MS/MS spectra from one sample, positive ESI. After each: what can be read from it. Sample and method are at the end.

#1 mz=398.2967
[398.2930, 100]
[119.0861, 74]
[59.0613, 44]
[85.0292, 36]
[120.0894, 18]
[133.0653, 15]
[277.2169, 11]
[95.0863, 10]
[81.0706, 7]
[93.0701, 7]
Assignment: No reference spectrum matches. No confident formula. Small ions: 119.0861 C9H11+, 95.0863 C7H11+, 93.0701 C7H9+, 85.0292 C4H5O2+, 81.0706 C6H9+, 59.0613 C2H7N2+. Eluted at 3.0 min.

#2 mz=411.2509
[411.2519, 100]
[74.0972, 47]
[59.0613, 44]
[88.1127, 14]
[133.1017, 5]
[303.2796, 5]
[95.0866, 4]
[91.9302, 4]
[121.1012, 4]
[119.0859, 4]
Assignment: Ion formula C21H40KO5+; adduct and structure open. This ion alone may not settle the call. Much of the strong signal is not assigned to this ion. Eluted at 3.0 min.

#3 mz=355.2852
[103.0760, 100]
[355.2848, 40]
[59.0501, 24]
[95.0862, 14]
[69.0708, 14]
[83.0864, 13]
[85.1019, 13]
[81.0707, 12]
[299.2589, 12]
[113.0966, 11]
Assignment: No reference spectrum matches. Tentative formulas, best first: C21H39O4+ (96% of fragment height). If right, neutral C21H38O4, [M+H]+. Under C21H39O4+: peaks explained: 299.2589 C18H35O3+, 113.0966 C7H13O+, 103.0760 C5H11O2+, 95.0862 C7H11+, 85.1019 C6H13+, 83.0864 C6H11+, 81.0707 C6H9+, 69.0708 C5H9+, 59.0501 C3H7O+. Eluted at 3.0 min.

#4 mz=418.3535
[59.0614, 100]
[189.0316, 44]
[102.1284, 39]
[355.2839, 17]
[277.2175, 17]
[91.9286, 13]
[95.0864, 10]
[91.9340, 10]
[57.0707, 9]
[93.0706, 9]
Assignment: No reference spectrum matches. No confident formula. Small ions: 102.1284 C6H16N+, 95.0864 C7H11+, 93.0706 C7H9+, 59.0614 C2H7N2+, 57.0707 C4H9+. Eluted at 3.0 min.

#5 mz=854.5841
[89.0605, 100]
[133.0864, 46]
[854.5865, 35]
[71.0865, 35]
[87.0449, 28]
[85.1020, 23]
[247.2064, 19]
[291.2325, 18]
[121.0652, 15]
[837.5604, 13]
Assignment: [M+NH4]+ of C43H80O15; a weak lead is CCCCCCCCCc1ccc(OCCOCCOCCOCCOCCOCCOCCOCCOCCOCCOCCOCCOCCOCCO)cc1 or something close to it. Eluted at 3.0 min.
Candidates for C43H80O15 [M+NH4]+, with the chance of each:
CCCCCCCCCc1ccc(OCCOCCOCCOCCOCCOCCOCCOCCOCCOCCOCCOCCOCCOCCO)cc1 (33%)
CCC(C)CCC(CC)c1ccc(OCCOCCOCCOCCOCCOCCOCCOCCOCCOCCOCCOCCOCCOCCO)cc1 (6%)
CCCCCCC(C)(C)c1ccc(OCCOCCOCCOCCOCCOCCOCCOCCOCCOCCOCCOCCOCCOCCO)cc1 (4%)
none of these (57%)
Peaks:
71.0865 C5H11+
85.1020 C6H13+
87.0449 C4H7O2+
89.0605 C4H9O2+
121.0652 C8H9O+
133.0864 C6H13O3+
247.2064 C17H27O+
291.2325 C19H31O2+
837.5604 C43H81O15+ (loss of NH3)
854.5865 C43H84NO15+ precursor

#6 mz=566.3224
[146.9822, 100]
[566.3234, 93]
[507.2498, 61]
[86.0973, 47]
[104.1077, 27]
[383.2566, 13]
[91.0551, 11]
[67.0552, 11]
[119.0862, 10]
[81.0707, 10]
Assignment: Ion C28H50NNaO7P+, likely [M+Na]+ of C28H50NO7P; structure open. Eluted at 3.0 min.
Peaks:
67.0552 C5H7+
81.0707 C6H9+
86.0973 C5H12N+
91.0551 C7H7+
104.1077 C5H14NO+
119.0862 C9H11+
146.9822 C2H5NaO4P+
507.2498 C25H41NaO7P+ (loss of C3H9N)
566.3234 C28H50NNaO7P+ precursor

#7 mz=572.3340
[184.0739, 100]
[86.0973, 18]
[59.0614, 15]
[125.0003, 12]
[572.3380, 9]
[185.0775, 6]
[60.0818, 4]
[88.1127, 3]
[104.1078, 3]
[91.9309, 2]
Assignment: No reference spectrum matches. No confident formula. Small ions: 86.0973 C5H12N+, 59.0614 C2H7N2+. Eluted at 3.0 min.

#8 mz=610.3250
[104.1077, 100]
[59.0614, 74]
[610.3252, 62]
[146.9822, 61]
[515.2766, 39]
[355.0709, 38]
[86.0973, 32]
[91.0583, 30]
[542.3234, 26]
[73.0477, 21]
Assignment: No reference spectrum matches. No confident formula. Small ions: 104.1077 C5H14NO+, 86.0973 C5H12N+, 59.0614 C2H7N2+. Often a marker: 104.1077 (choline); isomers are possible. Eluted at 3.1 min.

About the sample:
Organism: Homo sapiens
Acquired on: Q-Exactive
Study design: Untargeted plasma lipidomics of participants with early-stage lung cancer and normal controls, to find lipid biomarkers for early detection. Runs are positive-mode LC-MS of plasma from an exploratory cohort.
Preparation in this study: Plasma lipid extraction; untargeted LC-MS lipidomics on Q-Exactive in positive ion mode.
Material: plasma
Clinical group: early-stage lung cancer
Method: positive mode LC-MS, Q-Exactive
Title: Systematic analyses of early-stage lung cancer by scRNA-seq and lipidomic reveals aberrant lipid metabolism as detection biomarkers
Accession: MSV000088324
